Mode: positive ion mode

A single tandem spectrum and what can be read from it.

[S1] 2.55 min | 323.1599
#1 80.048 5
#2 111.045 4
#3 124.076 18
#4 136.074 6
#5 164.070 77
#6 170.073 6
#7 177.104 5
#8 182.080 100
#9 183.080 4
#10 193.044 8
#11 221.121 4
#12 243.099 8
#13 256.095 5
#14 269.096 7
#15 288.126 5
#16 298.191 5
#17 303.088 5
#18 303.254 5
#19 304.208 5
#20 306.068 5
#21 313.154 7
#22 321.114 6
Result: Likely formula C16H22N2O5 ([M+H]+, ion C16H23N2O5+). This scan alone may not settle the call.
Chance of each structure for C16H22N2O5 [M+H]+: CC(C)(C)NC(=O)COC(=O)CN1C(=O)C2CC=CCC2C1=O, p=0.05; CCCCC(=O)NCC(=O)NC(Cc1ccc(O)cc1)C(=O)O (in silico), p=0.04; CCCC(=O)NC(C)C(=O)NC(Cc1ccc(O)cc1)C(=O)O (in silico), p=0.03; other, p=0.88
Peaks: 256.095 C15H14NO3+ (loss of CH9NO2); 183.080 C13H11O+; 182.080 C9H12NO3+; 164.070 C9H10NO2+; 124.076 C7H10NO+; 111.045 C6H7O2+
